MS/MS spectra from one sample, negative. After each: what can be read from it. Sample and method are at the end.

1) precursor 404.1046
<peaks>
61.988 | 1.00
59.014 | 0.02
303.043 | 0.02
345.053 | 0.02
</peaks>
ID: Best ion formula, uncertain: C12H22NO14-. Confidence 0.52. CE 27.5.

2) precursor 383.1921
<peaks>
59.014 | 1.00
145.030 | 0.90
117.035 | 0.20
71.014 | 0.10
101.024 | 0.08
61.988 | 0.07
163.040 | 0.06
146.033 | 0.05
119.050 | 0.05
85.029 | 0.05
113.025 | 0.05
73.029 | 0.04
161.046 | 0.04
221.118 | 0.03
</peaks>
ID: Small ions: 101.024 C4H5O3-, 71.014 C3H3O2-, 59.014 C2H3O2-. Ranked ion formulas (unconfirmed): C17H27N4O6- (100% of fragment height). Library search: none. CE 27.5.

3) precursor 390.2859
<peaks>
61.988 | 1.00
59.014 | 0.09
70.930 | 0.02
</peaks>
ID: Best ion formula, uncertain: C20H40NO6-. Confidence 0.53. CE 27.5.
Peak formulas, by exact mass: 59.014: C2H3O2-

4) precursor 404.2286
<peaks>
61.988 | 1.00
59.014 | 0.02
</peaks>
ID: Best ion formula, uncertain: C19H34NO8-. Confidence 0.53. CE 27.5.

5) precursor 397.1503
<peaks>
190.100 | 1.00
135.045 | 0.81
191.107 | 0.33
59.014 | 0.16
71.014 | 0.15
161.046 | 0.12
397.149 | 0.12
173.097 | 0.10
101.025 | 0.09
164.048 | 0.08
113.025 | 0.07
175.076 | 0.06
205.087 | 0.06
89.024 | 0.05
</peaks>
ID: [M-H]- of C19H26O9; a weak lead is CC(C)=CCc1c(OC2OC(CO)C(O)C(O)C2O)ccc(O)c1CC(=O)O or something close to it. Likely class: Organooxygen compounds. Confidence 0.51. CE 27.5.
Peak formulas, by exact mass: 397.149: precursor; 205.087: C12H13O3-; 191.107: C12H15O2-; 190.100: C12H14O2-•; 175.076: C11H11O2-; 173.097: C12H13O-; 161.046: C6H9O5-; 135.045: C8H7O2-; 113.025: C5H5O3-; 101.025: C4H5O3-; 89.024: C3H5O3-; 71.014: C3H3O2-; 59.014: C2H3O2-
Chance of each structure for C19H26O9 [M-H]-: CC(C)=CCc1c(OC2OC(CO)C(O)C(O)C2O)ccc(O)c1CC(=O)O: 0.11; CC(C)=CCc1cc(OC2OC(CO)C(O)C(O)C2O)c(CC(=O)O)cc1O (in silico): 0.03; something else: 0.86

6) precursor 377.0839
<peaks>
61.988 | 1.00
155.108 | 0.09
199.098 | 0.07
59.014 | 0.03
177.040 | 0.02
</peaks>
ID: Ranked ion formulas (unconfirmed): C13H17N2O11- (96% of fragment height); C14H21N2O6S2- (96% of fragment height). Assuming C13H17N2O11-: assigned ions: 199.098 C10H15O4-, 155.108 C9H15O2-. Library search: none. CE 27.5.

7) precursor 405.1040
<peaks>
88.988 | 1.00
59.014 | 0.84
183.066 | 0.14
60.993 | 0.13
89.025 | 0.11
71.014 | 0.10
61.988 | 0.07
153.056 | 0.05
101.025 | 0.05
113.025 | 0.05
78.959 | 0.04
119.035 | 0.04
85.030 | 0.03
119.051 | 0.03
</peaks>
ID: Likely formula C16H22O12 ([M-H]-, ion C16H21O12-). Confidence 0.86. CE 27.5.
Peak formulas, by exact mass: 183.066: C9H11O4-; 153.056: C8H9O3-; 119.035: C4H7O4-; 113.025: C5H5O3-; 101.025: C4H5O3-; 89.025: C3H5O3-; 88.988: C2HO4-; 71.014: C3H3O2-; 60.993: CHO3-; 59.014: C2H3O2-

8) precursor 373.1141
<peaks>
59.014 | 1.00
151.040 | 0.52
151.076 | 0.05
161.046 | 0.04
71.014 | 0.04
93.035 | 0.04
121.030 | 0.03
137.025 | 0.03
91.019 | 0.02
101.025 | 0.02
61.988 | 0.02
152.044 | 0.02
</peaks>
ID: [M+CH3COO]- of C14H18O8; a weak lead is COC(=O)c1ccccc1OC1OC(CO)C(O)C(O)C1O or something close to it. Confidence 0.53. CE 27.5.
Peak formulas, by exact mass: 161.046: C6H9O5-; 151.076: C9H11O2-; 151.040: C8H7O3-; 59.014: C2H3O2-
Chance of each structure for C14H18O8 [M+CH3COO]-: COC(=O)c1ccccc1OC1OC(CO)C(O)C(O)C1O: 0.53; something else: 0.47

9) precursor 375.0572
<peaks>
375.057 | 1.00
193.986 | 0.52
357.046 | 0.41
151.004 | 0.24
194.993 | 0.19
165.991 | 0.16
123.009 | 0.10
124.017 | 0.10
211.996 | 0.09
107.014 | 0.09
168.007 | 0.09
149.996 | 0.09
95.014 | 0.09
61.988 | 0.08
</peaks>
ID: Best ion formula, uncertain: C14H15O12-. Confidence 0.70. CE 27.5.
Peak formulas, by exact mass: 375.057: precursor; 357.046: C14H13O11- (loss of H2O); 168.007: C7H4O5-•; 124.017: C6H4O3-•; 95.014: C5H3O2-

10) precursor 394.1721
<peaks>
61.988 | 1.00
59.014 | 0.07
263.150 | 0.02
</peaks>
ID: Small ions: 59.014 C2H3O2-. Ranked ion formulas (unconfirmed): C16H28NO10- (100% of fragment height). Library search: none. CE 27.5.

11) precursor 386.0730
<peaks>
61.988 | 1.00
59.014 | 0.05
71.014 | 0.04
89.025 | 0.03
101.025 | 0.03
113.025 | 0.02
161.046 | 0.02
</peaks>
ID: Ranked ion formulas (unconfirmed): C15H16NO11- (100% of fragment height); C16H20NO6S2- (100% of fragment height). Assuming C15H16NO11-: fragments: 71.014 C3H3O2-, 59.014 C2H3O2-. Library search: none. CE 27.5.

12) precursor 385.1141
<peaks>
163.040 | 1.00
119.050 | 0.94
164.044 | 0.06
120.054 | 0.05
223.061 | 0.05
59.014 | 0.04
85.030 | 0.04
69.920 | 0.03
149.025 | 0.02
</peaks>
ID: [M+CH3COO]- of C15H18O8; a weak lead is O=C(O)C=Cc1ccccc1OC1OC(CO)C(O)C(O)C1O or something close to it. Likely class: Organooxygen compounds. Confidence 0.65. CE 27.5.
Peak formulas, by exact mass: 223.061: C11H11O5-; 163.040: C9H7O3-; 119.050: C8H7O-; 59.014: C2H3O2-
Chance of each structure for C15H18O8 [M+CH3COO]-: O=C(O)C=Cc1ccccc1OC1OC(CO)C(O)C(O)C1O: 0.65; O=C(O)C=Cc1ccc(OC2OC(CO)C(O)C(O)C2O)cc1: 0.19; something else: 0.16

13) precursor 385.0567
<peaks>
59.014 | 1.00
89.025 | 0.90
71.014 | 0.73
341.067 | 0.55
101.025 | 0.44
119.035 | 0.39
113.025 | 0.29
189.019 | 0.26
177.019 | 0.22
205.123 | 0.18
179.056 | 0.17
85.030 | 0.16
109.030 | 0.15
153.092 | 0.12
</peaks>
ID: Best ion formula, uncertain: C19H13O9-. Confidence 0.68. CE 27.5.
Peak formulas, by exact mass: 341.067: C18H13O7- (loss of CO2); 177.019: C9H5O4-; 113.025: C5H5O3-; 109.030: C6H5O2-; 101.025: C4H5O3-; 89.025: C3H5O3-; 85.030: C4H5O2-; 71.014: C3H3O2-; 59.014: C2H3O2-

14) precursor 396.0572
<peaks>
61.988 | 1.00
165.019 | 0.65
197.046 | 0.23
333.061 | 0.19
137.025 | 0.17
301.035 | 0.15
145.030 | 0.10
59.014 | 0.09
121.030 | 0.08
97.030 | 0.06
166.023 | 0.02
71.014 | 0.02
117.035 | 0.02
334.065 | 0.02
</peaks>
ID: Small ions: 97.030 C5H5O2-, 59.014 C2H3O2-. No formula scored well. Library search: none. CE 27.5.

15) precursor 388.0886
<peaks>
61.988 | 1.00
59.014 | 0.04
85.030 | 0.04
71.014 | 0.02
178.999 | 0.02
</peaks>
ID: Best ion formula, uncertain: C15H18NO11-. Confidence 0.59. CE 27.5.

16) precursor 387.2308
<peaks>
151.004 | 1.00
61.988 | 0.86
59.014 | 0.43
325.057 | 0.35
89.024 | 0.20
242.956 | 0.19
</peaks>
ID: Small ions: 89.024 C3H5O3-, 59.014 C2H3O2-. Commonly read as 89.024 (lactate), though other structures fit. Ranked ion formulas (unconfirmed): C19H35N2O4S- (75% of fragment height). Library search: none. CE 27.5.

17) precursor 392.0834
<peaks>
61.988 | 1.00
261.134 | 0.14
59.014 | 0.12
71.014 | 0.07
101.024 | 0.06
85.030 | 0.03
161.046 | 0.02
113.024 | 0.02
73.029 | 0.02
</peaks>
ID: Small ions: 101.024 C4H5O3-, 71.014 C3H3O2-, 59.014 C2H3O2-. Ranked ion formulas (unconfirmed): C15H22NO7S2- (97% of fragment height). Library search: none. CE 27.5.

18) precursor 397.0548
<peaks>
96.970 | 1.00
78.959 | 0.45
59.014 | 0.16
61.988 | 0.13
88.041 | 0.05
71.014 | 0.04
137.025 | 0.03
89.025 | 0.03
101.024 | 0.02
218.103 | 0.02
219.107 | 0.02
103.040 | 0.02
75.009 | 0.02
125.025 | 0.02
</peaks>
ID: Small ions: 88.041 C3H6NO2-, 59.014 C2H3O2-. Ranked ion formulas (unconfirmed): C14H14N4O8P- (91% of fragment height). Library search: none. CE 27.5.

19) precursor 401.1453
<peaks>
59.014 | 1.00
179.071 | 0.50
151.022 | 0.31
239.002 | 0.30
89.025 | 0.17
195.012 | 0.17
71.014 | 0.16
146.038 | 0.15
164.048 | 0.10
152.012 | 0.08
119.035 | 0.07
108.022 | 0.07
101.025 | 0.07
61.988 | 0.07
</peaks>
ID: [M+CH3COO]- of C16H22O8; a weak lead is coniferin, COc1cc(C=CCO)ccc1OC1OC(CO)C(O)C(O)C1O or something close to it. Confidence 0.60. CE 27.5.
Peak formulas, by exact mass: 179.071: C10H11O3-; 164.048: C9H8O3-•; 146.038: C9H6O2-•; 119.035: C4H7O4-; 101.025: C4H5O3-; 89.025: C3H5O3-; 71.014: C3H3O2-; 59.014: C2H3O2-
Chance of each structure for C16H22O8 [M+CH3COO]-: coniferin, COc1cc(C=CCO)ccc1OC1OC(CO)C(O)C(O)C1O: 0.60; COc1ccc(C=CCO)cc1OC1OC(CO)C(O)C(O)C1O: 0.03; something else: 0.37

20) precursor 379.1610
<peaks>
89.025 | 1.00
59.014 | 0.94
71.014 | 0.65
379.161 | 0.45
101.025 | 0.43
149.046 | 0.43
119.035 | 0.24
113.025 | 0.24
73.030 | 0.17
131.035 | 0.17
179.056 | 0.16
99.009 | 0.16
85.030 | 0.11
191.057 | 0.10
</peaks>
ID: [M-H]- of C16H28O10; a weak lead is 3-Methyl-3-butenyl apiosyl-(1->6)-glucoside, C=C(C)CCOC1OC(COC2OCC(O)(CO)C2O)C(O)C(O)C1O or something close to it. Likely class: Fatty Acyls. Confidence 0.51. CE 27.5.
Peak formulas, by exact mass: 379.161: precursor; 191.057: C7H11O6-; 179.056: C6H11O6-; 149.046: C5H9O5-; 131.035: C5H7O4-; 119.035: C4H7O4-; 113.025: C5H5O3-; 101.025: C4H5O3-; 99.009: C4H3O3-; 89.025: C3H5O3-; 85.030: C4H5O2-; 73.030: C3H5O2-; 71.014: C3H3O2-; 59.014: C2H3O2-
Chance of each structure for C16H28O10 [M-H]-: 3-Methyl-3-butenyl apiosyl-(1->6)-glucoside, C=C(C)CCOC1OC(COC2OCC(O)(CO)C2O)C(O)C(O)C1O: 0.10; something else: 0.90

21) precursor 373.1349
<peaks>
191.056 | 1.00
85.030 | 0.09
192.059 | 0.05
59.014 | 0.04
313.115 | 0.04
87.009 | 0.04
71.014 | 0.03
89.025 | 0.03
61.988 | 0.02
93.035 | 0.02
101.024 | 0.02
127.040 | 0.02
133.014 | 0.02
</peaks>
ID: Small ions: 85.030 C4H5O2-. Ranked ion formulas (unconfirmed): C14H21N4O8- (94% of fragment height). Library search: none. CE 27.5.

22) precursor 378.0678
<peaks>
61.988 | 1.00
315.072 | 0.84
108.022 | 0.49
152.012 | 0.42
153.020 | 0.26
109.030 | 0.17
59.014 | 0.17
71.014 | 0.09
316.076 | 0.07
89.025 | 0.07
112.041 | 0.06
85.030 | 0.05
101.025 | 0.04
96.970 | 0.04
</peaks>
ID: Small ions: 112.041 C5H6NO2-, 109.030 C6H5O2-, 89.025 C3H5O3-, 71.014 C3H3O2-, 59.014 C2H3O2-. Ranked ion formulas (unconfirmed): C17H17ClN3O3S- (95% of fragment height). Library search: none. CE 27.5.

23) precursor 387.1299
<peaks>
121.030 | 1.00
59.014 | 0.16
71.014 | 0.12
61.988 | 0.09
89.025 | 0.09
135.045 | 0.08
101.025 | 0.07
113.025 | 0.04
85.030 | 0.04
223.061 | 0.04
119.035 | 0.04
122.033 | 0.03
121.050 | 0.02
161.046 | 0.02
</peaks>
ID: Best ion formula, uncertain: C17H23O10-. Confidence 0.85. CE 27.5.
Peak formulas, by exact mass: 135.045: C8H7O2-; 121.030: C7H5O2-; 113.025: C5H5O3-; 101.025: C4H5O3-; 89.025: C3H5O3-; 71.014: C3H3O2-; 59.014: C2H3O2-

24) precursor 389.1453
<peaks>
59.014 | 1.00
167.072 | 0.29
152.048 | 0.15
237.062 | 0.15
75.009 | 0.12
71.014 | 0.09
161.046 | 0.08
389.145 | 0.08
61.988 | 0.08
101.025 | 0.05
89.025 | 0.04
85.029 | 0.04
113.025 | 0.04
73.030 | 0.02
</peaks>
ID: [M+CH3COO]- of C15H22O8; a weak lead is COc1cc(CCO)ccc1OC1OC(CO)C(O)C(O)C1O or something close to it. Likely class: Organooxygen compounds. Confidence 0.60. CE 27.5.
Peak formulas, by exact mass: 389.145: precursor; 237.062: C8H13O8-; 167.072: C9H11O3-; 161.046: C6H9O5-; 152.048: C8H8O3-•; 113.025: C5H5O3-; 101.025: C4H5O3-; 89.025: C3H5O3-; 85.029: C4H5O2-; 75.009: C2H3O3-; 71.014: C3H3O2-; 59.014: C2H3O2-
Chance of each structure for C15H22O8 [M+CH3COO]-: COc1cc(CCO)ccc1OC1OC(CO)C(O)C(O)C1O: 0.60; something else: 0.40

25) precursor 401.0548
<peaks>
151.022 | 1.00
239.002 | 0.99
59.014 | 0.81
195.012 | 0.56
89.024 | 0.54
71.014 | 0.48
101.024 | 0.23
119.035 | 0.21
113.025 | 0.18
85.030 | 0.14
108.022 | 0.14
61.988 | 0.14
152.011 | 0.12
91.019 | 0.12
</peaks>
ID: Losses from the precursor: C6H10O5 to 239.002. Ranked ion formulas (unconfirmed): C16H17O10S- (94% of fragment height); C17H13N4O6S- (97% of fragment height). Assuming C16H17O10S-: fragments: 239.002 C10H7O5S-, 195.012 C9H7O3S-, 151.022 C8H7OS-, 119.035 C4H7O4-, 113.025 C5H5O3-, 101.024 C4H5O3-, 89.024 C3H5O3-, 85.030 C4H5O2-, 71.014 C3H3O2-, 59.014 C2H3O2-. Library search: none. CE 27.5.

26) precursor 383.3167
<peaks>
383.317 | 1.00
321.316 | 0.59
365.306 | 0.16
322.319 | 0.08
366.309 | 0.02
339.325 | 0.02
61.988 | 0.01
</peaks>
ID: Likely formula C23H44O4 ([M-H]-, ion C23H43O4-). Likely class: Fatty Acyls. Confidence 0.98. CE 27.5.
Peak formulas, by exact mass: 383.317: precursor; 365.306: C23H41O3- (loss of H2O); 321.316: C22H41O- (loss of CH2O3)
Chance of each structure for C23H44O4 [M-H]-: Tricosanedioic acid, O=C(O)CCCCCCCCCCCCCCCCCCCCCC(=O)O: 0.10; something else: 0.90

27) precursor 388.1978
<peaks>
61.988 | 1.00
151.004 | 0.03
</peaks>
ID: Best ion formula, uncertain: C18H30NO8-. Confidence 0.53. CE 27.5.

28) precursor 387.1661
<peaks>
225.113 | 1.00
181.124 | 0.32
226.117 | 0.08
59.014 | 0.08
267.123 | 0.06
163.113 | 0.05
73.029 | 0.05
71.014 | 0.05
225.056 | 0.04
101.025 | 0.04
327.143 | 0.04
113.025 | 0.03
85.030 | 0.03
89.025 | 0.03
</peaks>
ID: Likely formula C18H28O9 ([M-H]-, ion C18H27O9-). Confidence 0.75. CE 27.5.
Peak formulas, by exact mass: 267.123: C14H19O5-; 225.113: C12H17O4-; 181.124: C11H17O2-; 163.113: C11H15O-; 101.025: C4H5O3-; 73.029: C3H5O2-; 71.014: C3H3O2-; 59.014: C2H3O2-

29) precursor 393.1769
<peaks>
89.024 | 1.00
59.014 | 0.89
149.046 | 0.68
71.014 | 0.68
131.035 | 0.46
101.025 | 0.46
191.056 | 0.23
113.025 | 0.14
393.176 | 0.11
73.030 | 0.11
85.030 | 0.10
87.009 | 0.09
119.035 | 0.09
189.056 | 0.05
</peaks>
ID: Likely formula C17H30O10 ([M-H]-, ion C17H29O10-). Likely class: Fatty Acyls. Confidence 0.96. CE 27.5.
Peak formulas, by exact mass: 393.176: precursor; 191.056: C7H11O6-; 189.056: C11H9O3-; 149.046: C5H9O5-; 131.035: C5H7O4-; 119.035: C4H7O4-; 113.025: C5H5O3-; 101.025: C4H5O3-; 89.024: C3H5O3-; 87.009: C3H3O3-; 85.030: C4H5O2-; 73.030: C3H5O2-; 71.014: C3H3O2-; 59.014: C2H3O2-
Chance of each structure for C17H30O10 [M-H]-: CCC=CCCOC1OC(COC2OCC(O)(CO)C2O)C(O)C(O)C1O: 0.23; something else: 0.77
